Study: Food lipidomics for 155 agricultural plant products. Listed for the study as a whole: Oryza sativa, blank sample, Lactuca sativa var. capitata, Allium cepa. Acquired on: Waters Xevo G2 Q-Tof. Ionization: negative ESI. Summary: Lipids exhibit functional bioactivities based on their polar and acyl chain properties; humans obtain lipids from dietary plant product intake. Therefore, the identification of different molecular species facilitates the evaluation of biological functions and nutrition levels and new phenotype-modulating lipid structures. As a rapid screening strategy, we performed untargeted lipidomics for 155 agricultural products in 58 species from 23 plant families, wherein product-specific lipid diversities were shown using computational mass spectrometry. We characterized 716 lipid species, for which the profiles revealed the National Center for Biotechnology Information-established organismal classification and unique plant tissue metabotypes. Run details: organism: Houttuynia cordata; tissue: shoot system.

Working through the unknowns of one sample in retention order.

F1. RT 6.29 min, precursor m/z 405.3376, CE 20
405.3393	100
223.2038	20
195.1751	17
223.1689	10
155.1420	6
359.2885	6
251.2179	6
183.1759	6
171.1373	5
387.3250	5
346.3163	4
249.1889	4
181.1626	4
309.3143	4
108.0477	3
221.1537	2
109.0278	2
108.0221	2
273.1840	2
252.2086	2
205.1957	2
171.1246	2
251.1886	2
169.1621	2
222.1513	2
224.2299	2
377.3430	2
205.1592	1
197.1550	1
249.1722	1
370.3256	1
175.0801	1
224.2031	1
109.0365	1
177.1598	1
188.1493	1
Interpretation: Ion formula probably C26H45O3-.

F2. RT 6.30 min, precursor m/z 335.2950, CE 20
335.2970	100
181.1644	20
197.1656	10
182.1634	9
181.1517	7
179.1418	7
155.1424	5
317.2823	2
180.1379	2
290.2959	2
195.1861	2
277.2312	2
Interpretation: Ion formula probably C22H39O2-.

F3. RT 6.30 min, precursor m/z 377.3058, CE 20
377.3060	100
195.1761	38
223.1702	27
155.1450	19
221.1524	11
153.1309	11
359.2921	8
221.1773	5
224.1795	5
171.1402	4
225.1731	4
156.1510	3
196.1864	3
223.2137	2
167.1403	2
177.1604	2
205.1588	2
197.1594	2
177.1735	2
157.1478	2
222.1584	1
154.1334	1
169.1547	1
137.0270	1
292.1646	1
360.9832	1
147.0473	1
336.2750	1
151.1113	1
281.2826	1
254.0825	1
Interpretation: Ion formula probably C24H41O3-. A better scan would help confirm this.

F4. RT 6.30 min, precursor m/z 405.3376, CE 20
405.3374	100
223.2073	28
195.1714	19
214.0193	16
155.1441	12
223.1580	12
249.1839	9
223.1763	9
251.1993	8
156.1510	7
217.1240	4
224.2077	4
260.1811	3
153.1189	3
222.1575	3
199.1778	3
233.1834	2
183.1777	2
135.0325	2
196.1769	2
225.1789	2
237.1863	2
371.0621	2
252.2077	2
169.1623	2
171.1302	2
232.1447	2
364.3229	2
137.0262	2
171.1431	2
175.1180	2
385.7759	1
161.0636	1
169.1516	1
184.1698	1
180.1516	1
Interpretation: Ion formula probably C26H45O3-.

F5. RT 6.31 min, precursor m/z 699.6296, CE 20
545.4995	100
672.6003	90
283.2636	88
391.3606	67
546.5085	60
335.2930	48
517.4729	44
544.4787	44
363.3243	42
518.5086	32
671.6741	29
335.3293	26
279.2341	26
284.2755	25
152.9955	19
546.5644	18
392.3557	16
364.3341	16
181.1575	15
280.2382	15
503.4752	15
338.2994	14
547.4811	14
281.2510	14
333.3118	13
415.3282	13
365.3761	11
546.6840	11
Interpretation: Tentative formulas, best first: C41H83N2O6- (75% of fragment height).

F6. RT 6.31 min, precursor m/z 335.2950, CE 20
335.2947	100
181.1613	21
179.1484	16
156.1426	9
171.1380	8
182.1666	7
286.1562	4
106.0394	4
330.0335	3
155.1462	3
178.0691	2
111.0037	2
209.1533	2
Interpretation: Ion formula probably C22H39O2-.

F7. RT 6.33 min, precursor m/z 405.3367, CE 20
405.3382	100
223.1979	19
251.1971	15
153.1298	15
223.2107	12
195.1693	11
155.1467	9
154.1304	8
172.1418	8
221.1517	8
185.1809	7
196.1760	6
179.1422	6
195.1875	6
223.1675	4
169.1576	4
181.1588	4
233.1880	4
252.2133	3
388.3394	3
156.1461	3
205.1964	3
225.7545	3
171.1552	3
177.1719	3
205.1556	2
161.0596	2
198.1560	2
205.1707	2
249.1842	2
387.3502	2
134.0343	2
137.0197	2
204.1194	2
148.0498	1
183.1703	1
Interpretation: Ion formula probably C26H45O3-. A better scan would help confirm this.

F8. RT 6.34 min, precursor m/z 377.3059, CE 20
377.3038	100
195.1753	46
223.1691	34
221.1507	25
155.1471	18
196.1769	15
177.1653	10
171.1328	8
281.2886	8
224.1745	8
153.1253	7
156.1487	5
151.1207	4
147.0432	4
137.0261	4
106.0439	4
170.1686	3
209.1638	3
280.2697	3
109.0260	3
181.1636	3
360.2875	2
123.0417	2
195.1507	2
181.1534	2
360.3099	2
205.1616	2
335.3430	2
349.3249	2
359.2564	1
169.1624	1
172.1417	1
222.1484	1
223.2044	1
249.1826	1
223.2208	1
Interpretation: Ion formula probably C24H41O3-. A better scan would help confirm this.

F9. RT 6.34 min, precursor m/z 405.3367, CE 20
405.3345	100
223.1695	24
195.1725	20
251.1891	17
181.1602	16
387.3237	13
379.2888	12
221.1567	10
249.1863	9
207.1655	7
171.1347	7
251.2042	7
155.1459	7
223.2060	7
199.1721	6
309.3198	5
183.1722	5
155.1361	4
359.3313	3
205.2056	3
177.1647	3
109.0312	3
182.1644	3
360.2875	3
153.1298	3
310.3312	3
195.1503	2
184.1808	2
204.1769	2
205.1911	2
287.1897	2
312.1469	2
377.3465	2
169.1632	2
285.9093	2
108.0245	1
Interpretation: Ion formula probably C26H45O3-. A better scan would help confirm this.

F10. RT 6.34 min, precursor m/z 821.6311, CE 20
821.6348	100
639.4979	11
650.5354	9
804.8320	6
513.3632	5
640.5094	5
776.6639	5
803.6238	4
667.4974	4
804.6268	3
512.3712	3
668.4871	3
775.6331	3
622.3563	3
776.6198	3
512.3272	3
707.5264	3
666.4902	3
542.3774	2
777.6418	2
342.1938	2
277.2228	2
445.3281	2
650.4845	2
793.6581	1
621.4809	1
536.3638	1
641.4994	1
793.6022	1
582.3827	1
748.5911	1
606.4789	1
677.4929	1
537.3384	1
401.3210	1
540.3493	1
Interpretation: Losses from the precursor: C2H4 to 793.6022, CO2 to 777.6418.

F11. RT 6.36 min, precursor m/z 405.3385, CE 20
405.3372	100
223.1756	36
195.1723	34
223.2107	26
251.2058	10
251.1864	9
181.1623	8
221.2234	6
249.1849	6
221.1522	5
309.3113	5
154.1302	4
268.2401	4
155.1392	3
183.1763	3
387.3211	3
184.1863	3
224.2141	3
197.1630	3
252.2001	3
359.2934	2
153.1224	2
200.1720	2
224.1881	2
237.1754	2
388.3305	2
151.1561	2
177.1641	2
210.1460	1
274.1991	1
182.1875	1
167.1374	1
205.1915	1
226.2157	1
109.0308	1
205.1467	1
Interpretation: Ion formula probably C26H45O3-. A better scan would help confirm this.

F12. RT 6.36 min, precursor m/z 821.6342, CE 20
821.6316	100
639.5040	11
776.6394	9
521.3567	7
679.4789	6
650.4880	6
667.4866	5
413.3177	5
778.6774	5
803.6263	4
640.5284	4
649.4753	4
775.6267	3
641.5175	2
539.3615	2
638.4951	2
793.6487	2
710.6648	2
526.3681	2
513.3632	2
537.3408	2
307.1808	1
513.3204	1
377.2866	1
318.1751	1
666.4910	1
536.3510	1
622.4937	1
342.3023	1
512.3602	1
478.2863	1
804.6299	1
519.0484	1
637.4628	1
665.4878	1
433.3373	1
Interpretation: Losses from the precursor: H2O to 803.6263, CH2O2 to 775.6267.

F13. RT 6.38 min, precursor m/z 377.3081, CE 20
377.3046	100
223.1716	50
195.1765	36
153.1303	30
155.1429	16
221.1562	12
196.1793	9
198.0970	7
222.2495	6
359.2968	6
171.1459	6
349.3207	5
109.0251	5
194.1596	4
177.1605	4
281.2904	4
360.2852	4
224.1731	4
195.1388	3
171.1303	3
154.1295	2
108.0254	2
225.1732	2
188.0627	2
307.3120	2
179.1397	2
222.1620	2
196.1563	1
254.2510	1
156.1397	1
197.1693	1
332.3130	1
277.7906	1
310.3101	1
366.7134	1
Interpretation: Ion formula probably C24H41O3-. A better scan would help confirm this.

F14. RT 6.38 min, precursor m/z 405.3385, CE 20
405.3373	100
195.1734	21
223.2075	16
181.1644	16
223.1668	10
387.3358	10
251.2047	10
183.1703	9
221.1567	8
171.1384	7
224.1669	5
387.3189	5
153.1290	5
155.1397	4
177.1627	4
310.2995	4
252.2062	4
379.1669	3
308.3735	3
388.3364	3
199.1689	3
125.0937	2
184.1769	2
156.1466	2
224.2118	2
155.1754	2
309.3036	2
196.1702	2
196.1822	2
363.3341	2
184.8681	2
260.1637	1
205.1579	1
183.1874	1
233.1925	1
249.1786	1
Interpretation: Ion formula probably C26H45O3-. A better scan would help confirm this.

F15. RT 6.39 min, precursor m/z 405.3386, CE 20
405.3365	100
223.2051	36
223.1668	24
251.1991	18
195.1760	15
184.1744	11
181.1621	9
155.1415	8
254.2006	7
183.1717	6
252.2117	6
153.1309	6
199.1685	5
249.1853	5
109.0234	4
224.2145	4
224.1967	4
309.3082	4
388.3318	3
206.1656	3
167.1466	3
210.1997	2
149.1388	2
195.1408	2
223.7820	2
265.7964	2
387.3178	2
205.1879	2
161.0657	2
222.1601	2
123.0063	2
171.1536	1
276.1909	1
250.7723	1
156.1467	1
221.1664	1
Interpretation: Ion formula probably C26H45O3-. A better scan would help confirm this.
